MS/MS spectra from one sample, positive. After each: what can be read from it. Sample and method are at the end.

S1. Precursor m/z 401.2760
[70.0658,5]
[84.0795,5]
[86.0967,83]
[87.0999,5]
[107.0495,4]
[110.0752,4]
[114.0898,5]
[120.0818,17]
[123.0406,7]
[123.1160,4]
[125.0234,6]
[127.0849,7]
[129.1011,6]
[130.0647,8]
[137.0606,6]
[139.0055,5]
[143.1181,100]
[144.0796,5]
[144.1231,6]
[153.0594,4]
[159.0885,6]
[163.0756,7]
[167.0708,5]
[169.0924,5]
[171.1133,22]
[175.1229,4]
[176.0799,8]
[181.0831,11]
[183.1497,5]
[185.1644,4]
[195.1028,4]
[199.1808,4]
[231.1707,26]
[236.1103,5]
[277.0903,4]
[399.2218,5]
Ion C19H37N4O5+, likely [M+H]+ of C19H36N4O5; structure open. Observed at 3.9 min.
Peak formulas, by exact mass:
70.0658 C4H8N+
86.0967 C5H12N+
107.0495 C7H7O+
120.0818 C8H10N+
123.0406 C2H7N2O4+
123.1160 C9H15+
125.0234 C6H5O3+
130.0647 C9H8N+
137.0606 C8H9O2+
143.1181 C7H15N2O+
159.0885 C5H11N4O2+
163.0756 C10H11O2+
167.0708 C9H11O3+
171.1133 C8H15N2O2+
175.1229 C11H15N2+
181.0831 C5H13N2O5+
183.1497 C10H19N2O+
185.1644 C10H21N2O+
195.1028 C11H15O3+
199.1808 C11H23N2O+
231.1707 C11H23N2O3+

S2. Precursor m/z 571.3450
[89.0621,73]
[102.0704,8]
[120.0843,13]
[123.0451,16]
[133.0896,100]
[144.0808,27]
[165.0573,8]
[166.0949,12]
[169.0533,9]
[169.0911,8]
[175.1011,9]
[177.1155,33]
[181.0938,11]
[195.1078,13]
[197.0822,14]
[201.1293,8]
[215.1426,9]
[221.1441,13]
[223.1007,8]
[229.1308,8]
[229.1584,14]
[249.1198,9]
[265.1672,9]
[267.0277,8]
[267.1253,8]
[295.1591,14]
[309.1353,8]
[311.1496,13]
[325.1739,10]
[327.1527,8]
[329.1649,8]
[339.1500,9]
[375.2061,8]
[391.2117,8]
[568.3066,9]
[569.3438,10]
Low-mass fragments fit 144.0808 C10H10N+, 123.0451 C7H7O2+. Observed at 4.5 min.

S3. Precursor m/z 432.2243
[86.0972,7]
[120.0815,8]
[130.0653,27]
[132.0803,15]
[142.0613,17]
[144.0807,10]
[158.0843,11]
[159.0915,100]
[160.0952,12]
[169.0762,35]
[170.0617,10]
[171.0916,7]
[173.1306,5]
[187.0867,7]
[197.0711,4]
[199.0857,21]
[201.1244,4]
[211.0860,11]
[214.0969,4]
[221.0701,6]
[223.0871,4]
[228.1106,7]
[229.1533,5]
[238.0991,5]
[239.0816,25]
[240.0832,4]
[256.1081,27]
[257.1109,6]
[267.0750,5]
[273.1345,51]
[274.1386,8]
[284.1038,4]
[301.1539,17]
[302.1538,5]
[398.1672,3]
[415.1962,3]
[M+H]+ of C21H29N5O5; a weak lead is CC(C)CC(NC(=O)C(Cc1c[nH]c2ccccc12)NC(=O)C(N)CC(N)=O)C(=O)O or something close to it. Class: Polypeptides. Observed at 3.8 min.
Peak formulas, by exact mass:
86.0972 C5H12N+
120.0815 C8H10N+
130.0653 C9H8N+
132.0803 C9H10N+
142.0613 C5H8N3O2+
144.0807 C10H10N+
158.0843 C10H10N2+•
159.0915 C10H11N2+
169.0762 C11H9N2+
171.0916 C11H11N2+
187.0867 C11H11N2O+
197.0711 C12H9N2O+
199.0857 C12H11N2O+
211.0860 C13H11N2O+
214.0969 C12H12N3O+
221.0701 C14H9N2O+
239.0816 C14H11N2O2+
256.1081 C14H14N3O2+
273.1345 C14H17N4O2+
301.1539 C17H21N2O3+

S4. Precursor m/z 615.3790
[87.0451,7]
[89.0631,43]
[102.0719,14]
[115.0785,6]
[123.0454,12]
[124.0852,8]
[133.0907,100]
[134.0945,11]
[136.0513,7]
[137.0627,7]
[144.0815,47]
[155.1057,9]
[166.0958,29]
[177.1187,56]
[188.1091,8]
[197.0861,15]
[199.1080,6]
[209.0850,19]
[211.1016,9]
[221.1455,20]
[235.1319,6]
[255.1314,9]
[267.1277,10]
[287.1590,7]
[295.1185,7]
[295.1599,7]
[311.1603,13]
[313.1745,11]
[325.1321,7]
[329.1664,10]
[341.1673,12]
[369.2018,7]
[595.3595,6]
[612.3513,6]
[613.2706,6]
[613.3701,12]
Low-mass fragments fit 144.0815 C10H10N+, 87.0451 C4H7O2+. Observed at 4.6 min.

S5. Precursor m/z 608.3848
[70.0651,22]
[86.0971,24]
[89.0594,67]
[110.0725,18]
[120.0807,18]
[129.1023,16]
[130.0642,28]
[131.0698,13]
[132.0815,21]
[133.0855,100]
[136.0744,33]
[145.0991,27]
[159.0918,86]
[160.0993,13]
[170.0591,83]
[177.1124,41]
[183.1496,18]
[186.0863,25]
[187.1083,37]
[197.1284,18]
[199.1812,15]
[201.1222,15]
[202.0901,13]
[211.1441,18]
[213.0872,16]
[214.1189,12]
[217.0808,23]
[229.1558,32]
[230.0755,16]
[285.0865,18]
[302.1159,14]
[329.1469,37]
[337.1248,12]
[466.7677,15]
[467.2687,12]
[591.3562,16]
Best ion formula, uncertain: C26H58NO14+. Observed at 3.9 min.

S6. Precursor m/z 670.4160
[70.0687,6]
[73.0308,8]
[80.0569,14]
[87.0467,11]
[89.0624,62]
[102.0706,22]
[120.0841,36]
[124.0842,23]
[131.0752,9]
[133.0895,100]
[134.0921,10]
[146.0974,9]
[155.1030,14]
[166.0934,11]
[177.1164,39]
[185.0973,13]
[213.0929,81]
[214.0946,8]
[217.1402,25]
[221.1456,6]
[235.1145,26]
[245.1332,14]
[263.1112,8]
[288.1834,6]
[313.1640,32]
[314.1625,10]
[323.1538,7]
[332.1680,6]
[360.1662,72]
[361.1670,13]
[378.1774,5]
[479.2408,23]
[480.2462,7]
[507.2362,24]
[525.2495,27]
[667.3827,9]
Low-mass fragments fit 146.0974 C10H12N+. Observed at 4.7 min.

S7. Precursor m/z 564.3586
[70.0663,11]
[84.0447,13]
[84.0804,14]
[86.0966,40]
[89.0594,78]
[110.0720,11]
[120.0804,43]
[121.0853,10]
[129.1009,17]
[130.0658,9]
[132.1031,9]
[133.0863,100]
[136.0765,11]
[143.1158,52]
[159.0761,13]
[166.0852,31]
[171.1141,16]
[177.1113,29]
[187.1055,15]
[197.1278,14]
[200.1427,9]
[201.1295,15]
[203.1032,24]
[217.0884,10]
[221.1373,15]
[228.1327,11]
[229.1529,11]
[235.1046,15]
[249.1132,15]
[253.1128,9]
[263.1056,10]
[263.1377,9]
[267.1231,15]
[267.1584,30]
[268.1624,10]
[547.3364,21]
Best ion formula, uncertain: C24H54NO13+. Class: Organooxygen compounds. Observed at 3.8 min.
Peak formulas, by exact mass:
89.0594 C4H9O2+
133.0863 C6H13O3+
166.0852 C9H12NO2+
177.1113 C8H17O4+
200.1427 C14H18N+
221.1373 C10H21O5+
249.1132 C14H17O4+
263.1056 C18H15O2+
267.1231 C14H19O5+
267.1584 C15H23O4+
547.3364 C24H51O13+ loss of NH3

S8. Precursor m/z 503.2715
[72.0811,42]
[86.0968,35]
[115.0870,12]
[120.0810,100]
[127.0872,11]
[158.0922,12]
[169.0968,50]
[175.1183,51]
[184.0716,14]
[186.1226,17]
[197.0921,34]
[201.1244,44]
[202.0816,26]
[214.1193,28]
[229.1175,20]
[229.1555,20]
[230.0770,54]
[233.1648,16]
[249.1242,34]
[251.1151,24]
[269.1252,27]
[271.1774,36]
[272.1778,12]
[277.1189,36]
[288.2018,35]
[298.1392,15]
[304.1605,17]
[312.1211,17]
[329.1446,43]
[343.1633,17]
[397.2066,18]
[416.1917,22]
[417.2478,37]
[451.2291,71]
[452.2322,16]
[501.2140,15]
Low-mass fragments fit 127.0872 C6H11N2O+, 120.0810 C8H10N+, 115.0870 C5H11N2O+, 86.0968 C5H12N+, 72.0811 C4H10N+. Observed at 4.1 min.

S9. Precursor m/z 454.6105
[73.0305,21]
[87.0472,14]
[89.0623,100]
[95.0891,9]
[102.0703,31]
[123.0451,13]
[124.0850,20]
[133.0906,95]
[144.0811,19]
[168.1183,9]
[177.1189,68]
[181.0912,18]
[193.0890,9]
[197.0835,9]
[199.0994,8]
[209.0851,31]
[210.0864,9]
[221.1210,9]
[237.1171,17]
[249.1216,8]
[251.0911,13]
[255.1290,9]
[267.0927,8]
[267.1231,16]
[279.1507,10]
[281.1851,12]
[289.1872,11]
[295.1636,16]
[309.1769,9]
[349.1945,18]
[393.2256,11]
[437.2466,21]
Low-mass fragments fit 144.0811 C10H10N+, 123.0451 C7H7O2+. Observed at 4.7 min.

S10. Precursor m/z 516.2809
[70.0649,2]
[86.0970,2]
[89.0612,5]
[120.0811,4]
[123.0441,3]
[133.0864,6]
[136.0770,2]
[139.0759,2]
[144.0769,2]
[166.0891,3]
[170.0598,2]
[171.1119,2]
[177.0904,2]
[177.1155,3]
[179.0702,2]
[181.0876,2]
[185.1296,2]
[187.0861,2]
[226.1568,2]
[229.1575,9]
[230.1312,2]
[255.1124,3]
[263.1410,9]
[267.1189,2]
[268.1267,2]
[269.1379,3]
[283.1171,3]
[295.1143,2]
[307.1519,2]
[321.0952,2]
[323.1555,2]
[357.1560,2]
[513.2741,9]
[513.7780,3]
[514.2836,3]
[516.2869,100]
Low-mass fragments fit 133.0864 C6H13O3+, 120.0811 C8H10N+, 86.0970 C5H12N+, 70.0649 C4H8N+. Observed at 4.4 min.

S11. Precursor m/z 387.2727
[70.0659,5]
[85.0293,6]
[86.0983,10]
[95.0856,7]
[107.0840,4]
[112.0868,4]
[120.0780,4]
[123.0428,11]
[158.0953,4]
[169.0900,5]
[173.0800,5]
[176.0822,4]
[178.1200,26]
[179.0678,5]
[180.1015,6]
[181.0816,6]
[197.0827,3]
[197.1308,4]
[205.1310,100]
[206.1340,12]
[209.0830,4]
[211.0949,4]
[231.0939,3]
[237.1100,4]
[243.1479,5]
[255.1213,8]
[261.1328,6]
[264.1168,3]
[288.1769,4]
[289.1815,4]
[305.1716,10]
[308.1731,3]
Composition C20H36N4NaO2+; not identified further. This scan alone may not settle the call. Observed at 4.0 min.
Peak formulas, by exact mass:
70.0659 C4H8N+
85.0293 C4H5O2+
95.0856 C7H11+
123.0428 C5H5N3O+•
173.0800 C7H10N4Na+
178.1200 C9H17NNaO+
180.1015 C10H14NO2+
205.1310 C10H18N2NaO+
243.1479 C13H20N2NaO+
261.1328 C11H18N4NaO2+

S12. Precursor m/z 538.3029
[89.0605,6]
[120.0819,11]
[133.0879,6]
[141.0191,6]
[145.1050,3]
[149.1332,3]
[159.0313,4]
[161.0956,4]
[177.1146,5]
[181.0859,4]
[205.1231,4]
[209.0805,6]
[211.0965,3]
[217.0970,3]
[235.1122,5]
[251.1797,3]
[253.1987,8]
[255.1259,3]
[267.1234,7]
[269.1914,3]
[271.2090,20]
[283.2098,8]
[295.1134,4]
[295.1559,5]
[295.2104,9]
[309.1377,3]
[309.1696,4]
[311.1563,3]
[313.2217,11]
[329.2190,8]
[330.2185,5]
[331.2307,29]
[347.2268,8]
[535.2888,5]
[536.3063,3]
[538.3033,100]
Low-mass fragments fit 149.1332 C11H17+, 141.0191 C6H5O4+, 120.0819 C8H10N+, 89.0605 C4H9O2+. Observed at 4.4 min.

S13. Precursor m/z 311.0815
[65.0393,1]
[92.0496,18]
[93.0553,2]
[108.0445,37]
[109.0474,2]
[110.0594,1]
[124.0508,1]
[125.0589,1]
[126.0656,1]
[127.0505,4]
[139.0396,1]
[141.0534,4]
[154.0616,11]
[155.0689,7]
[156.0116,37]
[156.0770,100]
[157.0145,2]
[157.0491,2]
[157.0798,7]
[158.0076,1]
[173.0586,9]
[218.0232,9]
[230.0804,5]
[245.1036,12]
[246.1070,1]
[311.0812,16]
[M+H]+ of C12H14N4O4S, probably Sulfadimethoxine, COc1cc(NS(=O)(=O)c2ccc(N)cc2)nc(OC)n1. Class: Benzene and substituted derivatives. Observed at 4.3 min.
Chance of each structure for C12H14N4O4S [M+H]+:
Sulfadimethoxine, COc1cc(NS(=O)(=O)c2ccc(N)cc2)nc(OC)n1, p=0.79
sulphamoprine, COc1cc(OC)nc(NS(=O)(=O)c2ccc(N)cc2)n1, p=0.09
Sulfadoxine, COc1ncnc(NS(=O)(=O)c2ccc(N)cc2)c1OC, p=0.05
something else, p=0.07
Peak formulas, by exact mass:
92.0496 C6H6N+ (piece *c1ccc(N)cc1)
108.0445 C6H6NO+
154.0616 C6H8N3O2+ (piece *Nc1cc(OC)nc(OC)n1)
156.0116 C6H6NO2S+ (piece *S(=O)(=O)c1ccc(N)cc1)
156.0770 C6H10N3O2+ (piece *Nc1cc(OC)nc(OC)n1)
218.0232 C6H8N3O4S+ (piece *S(=O)(=O)Nc1cc(OC)nc(OC)n1)
245.1036 C12H13N4O2+ loss of H2O2S
311.0812 C12H15N4O4S+ precursor

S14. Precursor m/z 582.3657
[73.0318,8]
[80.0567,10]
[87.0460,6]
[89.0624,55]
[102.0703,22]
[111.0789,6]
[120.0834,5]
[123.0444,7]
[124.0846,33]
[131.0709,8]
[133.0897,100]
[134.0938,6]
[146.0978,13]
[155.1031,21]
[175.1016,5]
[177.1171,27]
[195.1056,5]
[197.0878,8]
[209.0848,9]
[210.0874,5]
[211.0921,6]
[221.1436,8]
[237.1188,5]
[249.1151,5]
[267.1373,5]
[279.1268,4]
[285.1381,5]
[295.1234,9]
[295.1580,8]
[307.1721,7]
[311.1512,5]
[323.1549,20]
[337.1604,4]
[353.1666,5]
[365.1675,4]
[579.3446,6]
Best ion formula, uncertain: C31H52NO9+. This scan alone may not settle the call. Observed at 4.5 min.

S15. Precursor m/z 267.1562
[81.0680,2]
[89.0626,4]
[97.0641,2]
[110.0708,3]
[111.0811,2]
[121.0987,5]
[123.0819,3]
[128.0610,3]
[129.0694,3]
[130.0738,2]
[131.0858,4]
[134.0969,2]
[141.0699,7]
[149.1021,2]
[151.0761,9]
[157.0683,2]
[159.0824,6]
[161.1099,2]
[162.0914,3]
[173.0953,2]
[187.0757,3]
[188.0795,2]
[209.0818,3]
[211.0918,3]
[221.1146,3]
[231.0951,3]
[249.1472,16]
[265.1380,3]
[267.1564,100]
Best ion formula, uncertain: C13H24NaO4+. This scan alone may not settle the call. Observed at 3.8 min.

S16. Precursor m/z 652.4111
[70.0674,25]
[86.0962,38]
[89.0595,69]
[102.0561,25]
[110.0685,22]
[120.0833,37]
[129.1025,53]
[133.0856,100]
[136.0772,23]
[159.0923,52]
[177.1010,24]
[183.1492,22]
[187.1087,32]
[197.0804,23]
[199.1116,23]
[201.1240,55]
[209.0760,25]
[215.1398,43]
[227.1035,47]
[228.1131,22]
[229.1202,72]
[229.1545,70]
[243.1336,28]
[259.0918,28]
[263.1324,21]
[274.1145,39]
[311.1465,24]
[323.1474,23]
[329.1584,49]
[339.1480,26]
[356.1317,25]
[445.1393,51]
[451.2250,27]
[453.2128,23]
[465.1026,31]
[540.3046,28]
Composition C28H62NO15+; not identified further. This scan alone may not settle the call. Observed at 4.0 min.

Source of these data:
Species: Homo sapiens
Instrument: maXis
Preparation in this study: Dry fecal swabs extracted with 90% ethanol, resuspended in 50% methanol; internal standards sulfonamides; C18 reverse-phase UHPLC, Bruker maXis Impact HD, positive ESI.
Study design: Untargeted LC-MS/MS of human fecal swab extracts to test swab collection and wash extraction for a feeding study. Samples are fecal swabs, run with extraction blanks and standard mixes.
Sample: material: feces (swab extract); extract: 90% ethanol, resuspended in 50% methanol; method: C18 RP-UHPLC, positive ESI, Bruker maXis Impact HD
Dataset: feeding study
